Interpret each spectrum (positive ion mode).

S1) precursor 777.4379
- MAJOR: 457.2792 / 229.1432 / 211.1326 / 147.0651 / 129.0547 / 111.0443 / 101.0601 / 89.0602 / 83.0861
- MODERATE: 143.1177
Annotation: By mass alone: 89.0602 C4H9O2+, 83.0861 C6H11+. Commonly read as 89.0602 (polyethylene glycol unit), though other structures fit. Formula: undetermined. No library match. Elutes at 294 s.

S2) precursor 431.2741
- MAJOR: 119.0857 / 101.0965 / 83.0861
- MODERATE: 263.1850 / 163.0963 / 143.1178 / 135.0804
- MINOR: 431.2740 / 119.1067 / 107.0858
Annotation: By mass alone: 119.1067 C6H15O2+, 119.0857 C9H11+, 107.0858 C8H11+, 83.0861 C6H11+. Formula candidates: C21H39N2O7+ (score 0.16, explains 94%). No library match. Elutes at 295 s.

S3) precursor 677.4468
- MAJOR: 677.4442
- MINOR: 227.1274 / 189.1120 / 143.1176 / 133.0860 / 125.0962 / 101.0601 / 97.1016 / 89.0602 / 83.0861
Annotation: Ion C33H66NaO12+, likely [M+Na]+ of C33H66O12; structure open. This ion alone may not settle the call. Elutes at 295 s.
Peak formulas, by exact mass: 677.4442 C33H66NaO12+ (precursor) | 227.1274 C12H19O4+ | 189.1120 C9H17O4+ | 125.0962 C8H13O+ | 101.0601 C5H9O2+ | 97.1016 C7H13+ | 89.0602 C4H9O2+ | 83.0861 C6H11+

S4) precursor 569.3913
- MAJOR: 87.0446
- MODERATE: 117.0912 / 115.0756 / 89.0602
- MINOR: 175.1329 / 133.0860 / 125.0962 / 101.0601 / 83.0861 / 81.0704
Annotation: Best ion formula, uncertain: C28H57O11+. Elutes at 295 s.
Peak formulas, by exact mass: 175.1329 C9H19O3+ | 125.0962 C8H13O+ | 117.0912 C6H13O2+ | 115.0756 C6H11O2+ | 101.0601 C5H9O2+ | 89.0602 C4H9O2+ | 87.0446 C4H7O2+ | 83.0861 C6H11+ | 81.0704 C6H9+

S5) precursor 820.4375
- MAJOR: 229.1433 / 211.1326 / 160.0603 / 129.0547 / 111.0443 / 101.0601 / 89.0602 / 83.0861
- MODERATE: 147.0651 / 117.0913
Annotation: By mass alone: 101.0601 C5H9O2+, 89.0602 C4H9O2+, 83.0861 C6H11+. Commonly read as 89.0602 (polyethylene glycol unit), though other structures fit. Formula: undetermined. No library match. Elutes at 295 s.

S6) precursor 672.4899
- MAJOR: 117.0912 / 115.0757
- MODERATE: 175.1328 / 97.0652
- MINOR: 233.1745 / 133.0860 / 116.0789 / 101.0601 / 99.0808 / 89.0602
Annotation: Ion C33H70NO12+, likely [M+NH4]+ of C33H66O12; structure open. Elutes at 295 s.
Peak formulas, by exact mass: 233.1745 C12H25O4+ | 175.1328 C9H19O3+ | 117.0912 C6H13O2+ | 115.0757 C6H11O2+ | 101.0601 C5H9O2+ | 99.0808 C6H11O+ | 97.0652 C6H9O+ | 89.0602 C4H9O2+
Chance of each structure for C33H66O12 [M+NH4]+: CC(O)COC(C)COC(C)COC(C)COC(C)COC(C)COC(C)COC(C)COC(C)COC(C)COCC1CO1 (in silico): 13% | not listed: 87%

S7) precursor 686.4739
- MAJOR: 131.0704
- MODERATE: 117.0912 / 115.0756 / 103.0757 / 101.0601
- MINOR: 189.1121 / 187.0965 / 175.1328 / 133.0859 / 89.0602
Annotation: Formula candidates: C37H69NO8P+ (score 0.51, explains 96%). If right, neutral C37H68NO8P, [M+H]+. Under C37H69NO8P+: assigned ions: 189.1121 C9H17O4+, 187.0965 C9H15O4+, 175.1328 C9H19O3+, 131.0704 C6H11O3+, 117.0912 C6H13O2+, 115.0756 C6H11O2+, 103.0757 C5H11O2+, 101.0601 C5H9O2+. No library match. Elutes at 296 s.

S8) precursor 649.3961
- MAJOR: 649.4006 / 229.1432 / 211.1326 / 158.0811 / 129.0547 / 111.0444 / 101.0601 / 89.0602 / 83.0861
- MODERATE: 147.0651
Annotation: By mass alone: 101.0601 C5H9O2+, 89.0602 C4H9O2+, 83.0861 C6H11+. Commonly read as 89.0602 (polyethylene glycol unit), though other structures fit. Formula: undetermined. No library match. Elutes at 297 s.

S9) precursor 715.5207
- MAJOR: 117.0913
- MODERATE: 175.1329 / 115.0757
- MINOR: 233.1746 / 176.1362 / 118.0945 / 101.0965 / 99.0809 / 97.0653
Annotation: Tentatively PPG (12), CC(O)COC(C)COC(C)COC(C)COC(C)COC(C)COC(C)COC(C)COC(C)COC(C)COC(C)COC(C)CO (C36H74O13, [M+H]+). Elutes at 298 s.
Peak formulas, by exact mass: 233.1746 C12H25O4+ | 175.1329 C9H19O3+ | 117.0913 C6H13O2+ | 115.0757 C6H11O2+ | 101.0965 C6H13O+ | 99.0809 C6H11O+
Chance of each structure for C36H74O13 [M+H]+: PPG (12), CC(O)COC(C)COC(C)COC(C)COC(C)COC(C)COC(C)COC(C)COC(C)COC(C)COC(C)COC(C)CO: 69% | not listed: 31%

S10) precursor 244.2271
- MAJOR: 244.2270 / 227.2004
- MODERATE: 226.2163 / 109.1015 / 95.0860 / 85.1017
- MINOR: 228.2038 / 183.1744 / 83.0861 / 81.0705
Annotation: Tentatively N-lauroylethanolamine, CCCCCCCCCCCC(=O)NCCO or a related isomer (C14H29NO2, [M+H]+). Likely class: Organonitrogen compounds. Elutes at 298 s.
Peak formulas, by exact mass: 244.2270 C14H30NO2+ (precursor) | 227.2004 C14H27O2+ | 226.2163 C14H28NO+ | 183.1744 C12H23O+ | 109.1015 C8H13+ | 95.0860 C7H11+ | 85.1017 C6H13+ | 83.0861 C6H11+ | 81.0705 C6H9+
Chance of each structure for C14H29NO2 [M+H]+: N-lauroylethanolamine, CCCCCCCCCCCC(=O)NCCO: 52% | N-(3-hydroxypropyl)undecanamide, CCCCCCCCCCC(=O)NCCCO: 11% | 2-aminoethyl dodecanoate, CCCCCCCCCCCC(=O)OCCN: 5% | not listed: 32%

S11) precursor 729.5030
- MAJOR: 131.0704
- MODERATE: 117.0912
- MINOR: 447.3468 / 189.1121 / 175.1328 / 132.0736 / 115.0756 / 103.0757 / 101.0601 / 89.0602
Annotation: Best ion formula, uncertain: C36H73O14+. A better scan would help confirm this. Elutes at 298 s.
Peak formulas, by exact mass: 189.1121 C9H17O4+ | 175.1328 C9H19O3+ | 131.0704 C6H11O3+ | 117.0912 C6H13O2+ | 115.0756 C6H11O2+ | 103.0757 C5H11O2+ | 101.0601 C5H9O2+ | 89.0602 C4H9O2+

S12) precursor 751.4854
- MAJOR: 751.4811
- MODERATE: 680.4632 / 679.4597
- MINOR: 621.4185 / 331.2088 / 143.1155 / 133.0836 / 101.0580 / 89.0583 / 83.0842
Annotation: Best ion formula, uncertain: C36H72NaO14+. This ion alone may not settle the call. Elutes at 298 s.
Peak formulas, by exact mass: 751.4811 C36H72NaO14+ (precursor) | 679.4597 C33H68NaO12+ | 621.4185 C30H62NaO11+ | 331.2088 C15H32NaO6+

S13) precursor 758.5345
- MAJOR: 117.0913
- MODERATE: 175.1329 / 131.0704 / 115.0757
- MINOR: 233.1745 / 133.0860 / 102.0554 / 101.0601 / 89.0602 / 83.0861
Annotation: By mass alone: 102.0554 C4H8NO2+, 101.0601 C5H9O2+, 89.0602 C4H9O2+, 83.0861 C6H11+. Formula candidates: C41H77NO9P+ (score 0.50, explains 100%); C48H72NO6+ (score 0.21, explains 100%). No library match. Elutes at 299 s.

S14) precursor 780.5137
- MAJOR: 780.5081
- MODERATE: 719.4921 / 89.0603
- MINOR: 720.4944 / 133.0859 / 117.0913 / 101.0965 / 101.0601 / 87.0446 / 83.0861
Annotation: By mass alone: 101.0601 C5H9O2+, 89.0603 C4H9O2+, 87.0446 C4H7O2+, 83.0861 C6H11+. Commonly read as 89.0603 (polyethylene glycol unit), though other structures fit. Formula: undetermined. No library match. Elutes at 299 s.

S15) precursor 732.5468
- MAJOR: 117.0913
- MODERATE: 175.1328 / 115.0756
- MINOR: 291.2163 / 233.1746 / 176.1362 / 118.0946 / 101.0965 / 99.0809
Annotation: Tentatively PPG (12), CC(O)COC(C)COC(C)COC(C)COC(C)COC(C)COC(C)COC(C)COC(C)COC(C)COC(C)COC(C)CO (C36H74O13, [M+NH4]+). Elutes at 299 s.
Peak formulas, by exact mass: 233.1746 C12H25O4+ | 175.1328 C9H19O3+ | 117.0913 C6H13O2+ | 115.0756 C6H11O2+ | 101.0965 C6H13O+ | 99.0809 C6H11O+
Chance of each structure for C36H74O13 [M+NH4]+: PPG (12), CC(O)COC(C)COC(C)COC(C)COC(C)COC(C)COC(C)COC(C)COC(C)COC(C)COC(C)COC(C)CO: 68% | OCCCOCCCOCCCOCCCOCCCOCCCOCCCOCCCOCCCOCCCOCCCOCCCO: 5% | not listed: 27%

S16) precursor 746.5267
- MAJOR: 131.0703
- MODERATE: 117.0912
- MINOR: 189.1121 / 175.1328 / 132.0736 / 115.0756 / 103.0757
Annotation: Ion C36H76NO14+, likely [M+NH4]+ of C36H72O14; structure open. Elutes at 300 s.
Peak formulas, by exact mass: 189.1121 C9H17O4+ | 175.1328 C9H19O3+ | 131.0703 C6H11O3+ | 117.0912 C6H13O2+ | 115.0756 C6H11O2+ | 103.0757 C5H11O2+
Chance of each structure for C36H72O14 [M+NH4]+: CC(O)COC(C)COC(C)COC(C)COC(C)COC(C)COC(C)COC(C)COC(C)COC(C)COC(C)COC(C)C(=O)O (in silico): 10% | CC(O)COC(C)COC(C)COC(C)COC(C)COC(C)COC(C)COC(C)COC(C)COC(C)COC(C)COCCC(=O)O: 5% | not listed: 85%

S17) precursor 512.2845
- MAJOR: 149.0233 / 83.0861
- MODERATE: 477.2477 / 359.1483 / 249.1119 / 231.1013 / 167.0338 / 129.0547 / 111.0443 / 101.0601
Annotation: Best ion formula, uncertain: C26H42NO9+. Elutes at 300 s.
Peak formulas, by exact mass: 477.2477 C26H37O8+ | 249.1119 C14H17O4+ | 231.1013 C14H15O3+ | 167.0338 C8H7O4+ | 149.0233 C8H5O3+ | 129.0547 C6H9O3+ | 111.0443 C6H7O2+ | 101.0601 C5H9O2+ | 83.0861 C6H11+
Chance of each structure for C26H38O9 [M+NH4]+: O=C(O)CCCCC(=O)OCCCCCCOC(=O)c1ccc(C(=O)OCCCCCCO)cc1: 24% | not listed: 76%

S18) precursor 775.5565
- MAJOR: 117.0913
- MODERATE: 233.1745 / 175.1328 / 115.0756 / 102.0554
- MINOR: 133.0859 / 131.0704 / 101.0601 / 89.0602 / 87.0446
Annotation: By mass alone: 102.0554 C4H8NO2+, 101.0601 C5H9O2+, 89.0602 C4H9O2+, 87.0446 C4H7O2+. Formula: undetermined. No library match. Elutes at 300 s.

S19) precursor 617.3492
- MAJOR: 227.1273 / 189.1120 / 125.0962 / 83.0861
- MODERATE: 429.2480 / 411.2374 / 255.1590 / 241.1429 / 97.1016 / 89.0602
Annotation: Best ion formula, uncertain: C31H53O12+. Elutes at 300 s.
Peak formulas, by exact mass: 429.2480 C22H37O8+ | 411.2374 C22H35O7+ | 255.1590 C14H23O4+ | 241.1429 C13H21O4+ | 227.1273 C12H19O4+ | 189.1120 C9H17O4+ | 125.0962 C8H13O+ | 97.1016 C7H13+ | 89.0602 C4H9O2+ | 83.0861 C6H11+

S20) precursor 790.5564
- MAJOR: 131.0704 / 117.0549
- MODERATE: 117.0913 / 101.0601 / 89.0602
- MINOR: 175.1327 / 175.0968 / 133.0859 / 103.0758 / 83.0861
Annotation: By mass alone: 117.0549 C5H9O3+, 103.0758 C5H11O2+, 101.0601 C5H9O2+, 89.0602 C4H9O2+, 83.0861 C6H11+. Commonly read as 89.0602 (polyethylene glycol unit), though other structures fit. Formula: undetermined. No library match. Elutes at 301 s.

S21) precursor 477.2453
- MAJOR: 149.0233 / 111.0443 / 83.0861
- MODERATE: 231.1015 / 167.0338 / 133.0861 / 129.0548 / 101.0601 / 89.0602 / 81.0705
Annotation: By mass alone: 101.0601 C5H9O2+, 89.0602 C4H9O2+, 83.0861 C6H11+, 81.0705 C6H9+. Commonly read as 89.0602 (polyethylene glycol unit), though other structures fit. Formula candidates: C24H38NaO8+ (score 0.11, explains 93%); C26H37O8+ (score 0.10, explains 93%). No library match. Elutes at 301 s.

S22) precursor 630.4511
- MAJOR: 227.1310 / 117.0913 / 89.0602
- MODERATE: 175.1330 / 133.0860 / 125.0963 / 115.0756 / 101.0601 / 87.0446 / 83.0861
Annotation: Best ion formula, uncertain: C31H65O12+. The selected precursor is its M+1 isotope peak. Elutes at 301 s.

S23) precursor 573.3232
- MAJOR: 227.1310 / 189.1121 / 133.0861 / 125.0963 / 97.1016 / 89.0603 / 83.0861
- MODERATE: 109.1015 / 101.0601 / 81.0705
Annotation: By mass alone: 109.1015 C8H13+, 101.0601 C5H9O2+, 97.1016 C7H13+, 89.0603 C4H9O2+, 83.0861 C6H11+, 81.0705 C6H9+. Commonly read as 89.0603 (polyethylene glycol unit), though other structures fit. Formula: undetermined. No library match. Elutes at 302 s.

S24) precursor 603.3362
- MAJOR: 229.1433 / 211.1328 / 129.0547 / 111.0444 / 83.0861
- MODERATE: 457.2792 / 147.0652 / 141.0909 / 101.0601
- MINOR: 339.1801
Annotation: Best ion formula, uncertain: C30H51O12+. Elutes at 302 s.
Peak formulas, by exact mass: 457.2792 C24H41O8+ | 339.1801 C18H27O6+ | 229.1433 C12H21O4+ | 211.1328 C12H19O3+ | 147.0652 C6H11O4+ | 141.0909 C8H13O2+ | 129.0547 C6H9O3+ | 111.0444 C6H7O2+ | 101.0601 C5H9O2+ | 83.0861 C6H11+

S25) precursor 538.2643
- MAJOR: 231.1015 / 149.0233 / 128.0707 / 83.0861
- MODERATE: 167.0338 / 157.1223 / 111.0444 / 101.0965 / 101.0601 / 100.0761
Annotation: Formula candidates: C27H40NO10+ (score 0.88, explains 97%). Under C27H40NO10+: assigned ions: 231.1015 C14H15O3+, 167.0338 C8H7O4+, 157.1223 C9H17O2+, 149.0233 C8H5O3+, 128.0707 C6H10NO2+, 111.0444 C6H7O2+, 101.0965 C6H13O+, 101.0601 C5H9O2+, 100.0761 C5H10NO+, 83.0861 C6H11+. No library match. Elutes at 302 s.

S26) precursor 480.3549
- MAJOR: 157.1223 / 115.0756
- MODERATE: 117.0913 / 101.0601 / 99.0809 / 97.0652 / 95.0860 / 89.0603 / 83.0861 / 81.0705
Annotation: By mass alone: 101.0601 C5H9O2+, 99.0809 C6H11O+, 97.0652 C6H9O+, 95.0860 C7H11+, 89.0603 C4H9O2+, 83.0861 C6H11+, 81.0705 C6H9+. Commonly read as 89.0603 (polyethylene glycol unit), though other structures fit. Formula candidates: C24H50NO8+ (score 0.10, explains 93%). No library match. Elutes at 302 s.

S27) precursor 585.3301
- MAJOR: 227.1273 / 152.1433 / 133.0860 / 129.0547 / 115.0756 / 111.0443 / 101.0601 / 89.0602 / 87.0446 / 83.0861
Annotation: By mass alone: 152.1433 C10H18N+, 101.0601 C5H9O2+, 89.0602 C4H9O2+, 87.0446 C4H7O2+, 83.0861 C6H11+. Commonly read as 89.0602 (polyethylene glycol unit), though other structures fit. Formula candidates: C27H53O11S+ (score 0.10, explains 95%). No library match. Elutes at 302 s.

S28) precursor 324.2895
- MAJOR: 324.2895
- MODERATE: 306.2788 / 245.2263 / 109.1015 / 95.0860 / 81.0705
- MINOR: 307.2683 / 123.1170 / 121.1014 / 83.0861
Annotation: Ion C20H38NO2+, likely [M+H]+ of C20H37NO2; structure open. Elutes at 303 s.
Peak formulas, by exact mass: 324.2895 C20H38NO2+ (precursor) | 306.2788 C20H36NO+ | 245.2263 C18H29+ | 123.1170 C9H15+ | 121.1014 C9H13+ | 109.1015 C8H13+ | 95.0860 C7H11+ | 83.0861 C6H11+ | 81.0705 C6H9+

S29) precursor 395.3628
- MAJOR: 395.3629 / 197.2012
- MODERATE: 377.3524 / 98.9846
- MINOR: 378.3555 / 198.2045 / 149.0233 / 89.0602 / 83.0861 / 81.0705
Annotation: Best ion formula, uncertain: C24H47N2O2+. Elutes at 303 s.
Peak formulas, by exact mass: 395.3629 C24H47N2O2+ (precursor) | 377.3524 C24H45N2O+ | 197.2012 C12H25N2+ | 83.0861 C6H11+ | 81.0705 C6H9+

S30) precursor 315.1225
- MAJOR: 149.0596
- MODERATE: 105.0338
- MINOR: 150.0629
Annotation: Likely Diethylene glycol dibenzoate, O=C(OCCOCCOC(=O)c1ccccc1)c1ccccc1 or a close isomer (C18H18O5, [M+H]+). Elutes at 303 s.
Peak formulas, by exact mass: 149.0596 C9H9O2+ | 105.0338 C7H5O+
Chance of each structure for C18H18O5 [M+H]+: Diethylene glycol dibenzoate, O=C(OCCOCCOC(=O)c1ccccc1)c1ccccc1: 42% | not listed: 58%

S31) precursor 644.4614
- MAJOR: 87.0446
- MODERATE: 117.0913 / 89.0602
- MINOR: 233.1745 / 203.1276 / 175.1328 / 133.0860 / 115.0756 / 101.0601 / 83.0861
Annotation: By mass alone: 101.0601 C5H9O2+, 89.0602 C4H9O2+, 87.0446 C4H7O2+. Commonly read as 89.0602 (polyethylene glycol unit), though other structures fit. Formula: undetermined. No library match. Elutes at 304 s.

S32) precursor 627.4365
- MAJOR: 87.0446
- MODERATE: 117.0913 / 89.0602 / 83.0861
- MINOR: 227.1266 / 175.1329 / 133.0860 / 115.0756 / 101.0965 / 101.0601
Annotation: By mass alone: 101.0965 C6H13O+, 101.0601 C5H9O2+, 89.0602 C4H9O2+, 87.0446 C4H7O2+, 83.0861 C6H11+. Commonly read as 89.0602 (polyethylene glycol unit), though other structures fit. Formula candidates: C37H59N2O6+ (score 0.17, explains 96%). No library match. Elutes at 304 s.

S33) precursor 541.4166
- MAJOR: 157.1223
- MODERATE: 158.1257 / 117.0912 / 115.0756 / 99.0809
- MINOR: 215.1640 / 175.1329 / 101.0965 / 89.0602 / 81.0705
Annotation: Ion C27H58NO9+, likely [M+NH4]+ of C27H54O9; structure open. The selected precursor is its M+1 isotope peak. Elutes at 305 s.

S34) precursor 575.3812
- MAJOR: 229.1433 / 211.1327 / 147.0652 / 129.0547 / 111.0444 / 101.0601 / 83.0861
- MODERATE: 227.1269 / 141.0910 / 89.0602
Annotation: By mass alone: 101.0601 C5H9O2+, 89.0602 C4H9O2+, 83.0861 C6H11+. Commonly read as 89.0602 (polyethylene glycol unit), though other structures fit. Formula candidates: C30H55O10+ (score 0.32, explains 93%). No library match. Elutes at 305 s.

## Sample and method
Listed for the study as a whole: Homo sapiens, environmental samples
MS platform: Orbitrap (Q-Exactive)
Study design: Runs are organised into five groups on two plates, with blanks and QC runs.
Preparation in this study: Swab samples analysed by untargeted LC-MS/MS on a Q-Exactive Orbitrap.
Material: swab
